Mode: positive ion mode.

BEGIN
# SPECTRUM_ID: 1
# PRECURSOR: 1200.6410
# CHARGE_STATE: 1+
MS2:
70.065 [1000] (C4H8N+)
86.096 [85] (C5H12N+)
98.060 [274] (C5H8NO+)
115.086 [80] (C5H11N2O+)
126.055 [206] (C6H8NO2+)
127.086 [99] (C6H11N2O+)
155.081 [167] (C7H11N2O2+)
167.117 [76] (C9H15N2O+)
226.118 [170] (C10H16N3O3+)
729.386 [87]
END
Ion formula probably C59H86N13O14+. (p = 0.53). Observed at 4.4 min.

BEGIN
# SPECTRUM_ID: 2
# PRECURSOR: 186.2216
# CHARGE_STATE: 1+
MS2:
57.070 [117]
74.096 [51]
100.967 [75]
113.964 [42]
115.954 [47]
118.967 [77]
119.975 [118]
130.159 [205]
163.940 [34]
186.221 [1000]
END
Composition C12H28N+; not identified further. Observed at 4.6 min.

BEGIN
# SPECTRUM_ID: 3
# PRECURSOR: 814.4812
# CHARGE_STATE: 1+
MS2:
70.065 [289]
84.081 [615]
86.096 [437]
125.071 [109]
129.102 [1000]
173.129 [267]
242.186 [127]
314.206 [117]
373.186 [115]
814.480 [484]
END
Fragments with one fitting formula: 129.102 C6H13N2O+, 125.071 C6H9N2O+, 86.096 C5H12N+, 84.081 C5H10N+, 70.065 C4H8N+. Observed at 4.2 min.

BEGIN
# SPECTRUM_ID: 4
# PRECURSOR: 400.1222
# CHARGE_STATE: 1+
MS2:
109.028 [64] (C6H5O2+)
141.070 [185] (C11H9+)
153.000 [78] (C7H5O2S+)
169.065 [79] (C12H9O+)
181.064 [58]
197.059 [106] (C13H9O2+)
257.096 [62] (C19H13O+ (loss of C2H9NO4S))
261.021 [625] (C13H9O4S+ (loss of C8H13NO))
273.090 [148] (C19H13O2+ (loss of C2H9NO3S))
355.063 [1000] (C19H15O5S+ (loss of C2H7N))
END
Ion formula probably C21H22NO5S+. (p = 0.77). Observed at 4.4 min.

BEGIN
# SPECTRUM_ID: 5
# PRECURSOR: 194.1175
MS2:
58.065 [173] (C3H8N+ (loss of C8H8O2))
99.134 [76]
104.070 [86] (C4H10NO2+ (loss of C7H6))
107.049 [133] (C7H7O+ (loss of C4H9NO))
135.044 [882] (C8H7O2+ (loss of C3H9N))
137.097 [59] (C9H13O+ (loss of C2H3NO))
166.108 [90]
176.092 [133]
185.831 [60]
194.117 [1000] (C11H16NO2+ precursor)
END
Tentatively (4-carboxyphenyl)methyl-trimethylazanium, C[N+](C)(C)Cc1ccc(C(=O)O)cc1 (C11H16NO2, [M]+). (p = 0.55). Observed at 4.8 min.
Possible structures for C11H16NO2 [M]+ (probability): (4-carboxyphenyl)methyl-trimethylazanium, C[N+](C)(C)Cc1ccc(C(=O)O)cc1 55%; (3-carboxyphenyl)methyl-trimethylazanium, C[N+](C)(C)Cc1cccc(C(=O)O)c1 6%; none of these 39%

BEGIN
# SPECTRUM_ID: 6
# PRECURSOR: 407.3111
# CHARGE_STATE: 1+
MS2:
67.054 [175] (C5H7+)
76.039 [314] (C2H6NO2+)
81.070 [264] (C6H9+)
95.085 [227] (C7H11+)
109.101 [155] (C8H13+)
233.189 [132]
251.200 [204]
308.222 [215] (C18H30NO3+ (loss of C2H13NO3))
326.232 [1000] (C18H32NO4+ (loss of C2H11NO2))
344.242 [92] (C18H34NO5+ (loss of C2H9NO))
END
Ion formula probably C20H43N2O6+. (p = 0.74). Observed at 4.6 min.
Possible structures for C20H39NO6 [M+NH4]+ (probability): O=C(O)CCCNC(=O)CCCCCCCC(O)C(O)CCCCCCO (in silico) 9%; O=C(O)CNC(=O)CCCCCCCC(O)C(O)CCCCCCCCO (in silico) 4%; none of these 87%

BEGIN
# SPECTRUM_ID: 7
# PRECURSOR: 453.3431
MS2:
60.045 [228] (C2H6NO+)
70.065 [1000] (C4H8N+)
71.068 [193]
72.080 [238] (C4H10N+)
86.096 [671] (C5H12N+)
87.055 [198] (C3H7N2O+)
100.112 [299] (C6H14N+)
173.128 [754] (C8H17N2O2+)
174.132 [237]
453.341 [372] (C24H45N4O4+ precursor)
END
Tentatively O=C1CCCCC(=O)NCCCCCCNC(=O)CCCCC(=O)NCCCCCCN1 (C24H44N4O4, [M+H]+). This scan alone may not settle the call. (p = 0.58). Observed at 4.2 min.
Possible structures for C24H44N4O4 [M+H]+ (probability): O=C1CCCCC(=O)NCCCCCCNC(=O)CCCCC(=O)NCCCCCCN1 58%; O=C1CCCCCNC(=O)CCCCCNC(=O)CCCCCNC(=O)CCCCCN1 3%; none of these 39%

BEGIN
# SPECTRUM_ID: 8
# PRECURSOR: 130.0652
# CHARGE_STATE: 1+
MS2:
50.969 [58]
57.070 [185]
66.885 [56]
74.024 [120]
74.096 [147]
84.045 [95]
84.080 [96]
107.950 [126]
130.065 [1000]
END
Ion formula probably C9H8N+. May be an in-source fragment. Observed at 4.6 min.

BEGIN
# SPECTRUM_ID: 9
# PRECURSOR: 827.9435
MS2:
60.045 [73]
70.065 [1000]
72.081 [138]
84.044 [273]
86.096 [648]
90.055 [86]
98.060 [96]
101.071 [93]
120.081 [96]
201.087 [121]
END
Fragments with one fitting formula: 120.081 C8H10N+, 101.071 C4H9N2O+, 98.060 C5H8NO+, 90.055 C3H8NO2+, 86.096 C5H12N+, 84.044 C4H6NO+, 72.081 C4H10N+, 70.065 C4H8N+, 60.045 C2H6NO+. Observed at 4.9 min.

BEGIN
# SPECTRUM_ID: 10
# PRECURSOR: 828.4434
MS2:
60.045 [68] (C2H6NO+)
70.065 [1000] (C4H8N+)
72.081 [88] (C4H10N+)
84.044 [253] (C4H6NO+)
86.096 [518] (C5H12N+)
98.060 [97] (C5H8NO+)
101.071 [80] (C4H9N2O+)
120.081 [126] (C8H10N+)
155.081 [73] (C7H11N2O2+)
201.087 [83]
END
Ion formula probably C48H58N7O6+. (p = 0.54). Observed at 4.9 min.

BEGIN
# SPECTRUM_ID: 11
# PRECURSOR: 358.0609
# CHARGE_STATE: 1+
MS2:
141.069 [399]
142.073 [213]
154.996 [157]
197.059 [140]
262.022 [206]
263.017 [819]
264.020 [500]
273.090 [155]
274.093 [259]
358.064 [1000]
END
Likely metal adduct ion. (p = 0.66). Observed at 4.4 min.

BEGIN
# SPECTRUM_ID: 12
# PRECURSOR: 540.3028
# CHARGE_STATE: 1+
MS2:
60.044 [89] (C2H6NO+)
70.065 [113] (C4H8N+)
86.096 [1000] (C5H12N+)
116.070 [346] (C5H10NO2+)
197.128 [79] (C10H17N2O2+)
225.123 [74] (C11H17N2O3+)
370.386 [54]
379.234 [61] (C19H31N4O4+ (loss of C6H11NO4))
407.232 [74]
470.760 [59]
END
Likely formula C25H41N5O8 ([M+H]+, ion C25H42N5O8+). Class: Polypeptides. (p = 0.80). Observed at 4.7 min.

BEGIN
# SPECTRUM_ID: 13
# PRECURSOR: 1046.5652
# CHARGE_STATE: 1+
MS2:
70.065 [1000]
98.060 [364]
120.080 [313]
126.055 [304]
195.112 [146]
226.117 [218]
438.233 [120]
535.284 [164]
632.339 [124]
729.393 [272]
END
Fragments with one fitting formula: 126.055 C6H8NO2+, 120.080 C8H10N+, 98.060 C5H8NO+, 70.065 C4H8N+. Observed at 4.4 min.

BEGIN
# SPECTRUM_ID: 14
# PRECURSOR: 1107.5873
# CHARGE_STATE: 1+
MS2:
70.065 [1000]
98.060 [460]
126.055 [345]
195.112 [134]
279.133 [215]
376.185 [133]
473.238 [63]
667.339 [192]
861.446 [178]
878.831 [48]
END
Fragments with one fitting formula: 126.055 C6H8NO2+, 98.060 C5H8NO+, 70.065 C4H8N+. Observed at 4.2 min.

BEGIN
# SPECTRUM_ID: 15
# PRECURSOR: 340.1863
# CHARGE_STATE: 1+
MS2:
70.065 [483] (C4H8N+)
84.044 [151] (C4H6NO+)
86.096 [191] (C5H12N+)
116.071 [1000] (C5H10NO2+)
197.128 [143] (C10H17N2O2+ (loss of C6H9NO3))
END
Tentatively CCC(C)C(NC(=O)C1CCC(=O)N1)C(=O)N1CCCC1C(=O)O or a related isomer (C16H25N3O5, [M+H]+). (p = 0.60). Observed at 4.2 min.
Possible structures for C16H25N3O5 [M+H]+ (probability): CCC(C)C(NC(=O)C1CCC(=O)N1)C(=O)N1CCCC1C(=O)O 60%; CC(C)CC(NC(=O)C1CCC(=O)N1)C(=O)N1CCCC1C(=O)O 11%; none of these 29%

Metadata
Organism or sample type: Homo sapiens
Instrument: Q Exactive
Clinical group: cystic fibrosis
Dataset: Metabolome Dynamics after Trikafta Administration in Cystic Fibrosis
